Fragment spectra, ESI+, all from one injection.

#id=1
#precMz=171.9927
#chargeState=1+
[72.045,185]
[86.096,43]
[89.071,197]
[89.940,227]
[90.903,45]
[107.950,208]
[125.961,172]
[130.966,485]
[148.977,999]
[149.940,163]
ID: Likely inorganic or metal-containing ion. Estimated probability 0.80. Elutes at 1.8 min.

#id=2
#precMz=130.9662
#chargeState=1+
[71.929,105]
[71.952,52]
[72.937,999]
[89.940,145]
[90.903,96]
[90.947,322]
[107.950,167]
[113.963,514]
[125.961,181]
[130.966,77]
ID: Likely inorganic or metal-containing ion. Estimated probability 0.80. Elutes at 1.9 min.

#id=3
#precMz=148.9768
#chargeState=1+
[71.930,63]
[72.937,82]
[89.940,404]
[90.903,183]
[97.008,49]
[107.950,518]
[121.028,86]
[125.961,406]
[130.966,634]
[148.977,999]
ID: Likely inorganic or metal-containing ion. Estimated probability 0.80. Elutes at 1.9 min.

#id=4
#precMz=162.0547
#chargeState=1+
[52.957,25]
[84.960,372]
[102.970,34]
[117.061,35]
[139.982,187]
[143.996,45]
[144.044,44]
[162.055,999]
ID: Likely metal adduct ion. Estimated probability 0.53. Elutes at 2.0 min.

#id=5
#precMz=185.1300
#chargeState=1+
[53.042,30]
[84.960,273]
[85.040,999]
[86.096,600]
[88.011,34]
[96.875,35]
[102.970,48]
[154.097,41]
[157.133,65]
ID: Likely formula C9H16N2O2 ([M+H]+, ion C9H17N2O2+). Estimated probability 0.84. Elutes at 2.0 min.
Peak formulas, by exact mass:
  85.040 = C3H5N2O+
  86.096 = C5H12N+
  157.133 = C8H17N2O+

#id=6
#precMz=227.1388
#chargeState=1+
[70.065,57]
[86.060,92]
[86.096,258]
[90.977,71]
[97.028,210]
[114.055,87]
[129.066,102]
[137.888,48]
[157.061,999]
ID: [M+H]+ of C11H18N2O3; best candidate, uncertain: pentobarbital, CCCC(C)C1(CC)C(=O)NC(=O)NC1=O. Estimated probability 0.60. Elutes at 2.1 min.
Candidates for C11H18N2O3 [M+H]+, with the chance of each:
  pentobarbital, CCCC(C)C1(CC)C(=O)NC(=O)NC1=O, p=0.60
  Amobarbital, CCC1(CCC(C)C)C(=O)N=C(O)NC1=O, p=0.14
  5-ethyl-5-pentan-3-yl-1,3-diazinane-2,4,6-trione, CCC(CC)C1(CC)C(=O)NC(=O)NC1=O, p=0.08
  something else, p=0.18
Peak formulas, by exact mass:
  70.065 = C4H8N+
  86.060 = C4H8NO+
  86.096 = C5H12N+
  97.028 = C5H5O2+
  114.055 = C5H8NO2+
  129.066 = C5H9N2O2+
  157.061 = C6H9N2O3+

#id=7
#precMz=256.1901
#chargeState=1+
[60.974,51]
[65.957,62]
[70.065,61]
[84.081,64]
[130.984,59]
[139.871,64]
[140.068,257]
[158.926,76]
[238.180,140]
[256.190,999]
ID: Ion formula probably C14H26NO3+. A better scan would help confirm this. Elutes at 2.2 min.

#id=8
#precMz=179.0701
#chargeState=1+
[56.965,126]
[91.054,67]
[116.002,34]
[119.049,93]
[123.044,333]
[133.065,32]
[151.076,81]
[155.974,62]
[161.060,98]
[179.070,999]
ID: Likely formula C10H10O3 ([M+H]+, ion C10H11O3+). Estimated probability 0.76. Elutes at 2.2 min.
Candidates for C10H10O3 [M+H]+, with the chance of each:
  5,6-dihydroxy-2-methyl-2,3-dihydroinden-1-one, CC1Cc2cc(O)c(O)cc2C1=O, p=0.09
  Coniferyl aldehyde, COc1cc(C=CC=O)ccc1O, p=0.05
  something else, p=0.86
Peak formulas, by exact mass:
  91.054 = C7H7+
  119.049 = C8H7O+
  123.044 = C7H7O2+
  133.065 = C9H9O+
  151.076 = C9H11O2+
  161.060 = C10H9O2+
  179.070 = C10H11O3+ precursor

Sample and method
Source: Rattus norvegicus
Mass spectrometer: Q Exactive
Study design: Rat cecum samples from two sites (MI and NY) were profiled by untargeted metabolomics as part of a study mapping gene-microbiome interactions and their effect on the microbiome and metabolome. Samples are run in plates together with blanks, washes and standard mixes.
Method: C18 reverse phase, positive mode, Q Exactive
Setting: site NY
Extract: 50% MeOH
Material: cecum
Dataset: CMI - SEED - Cecum Metabolomics
Repository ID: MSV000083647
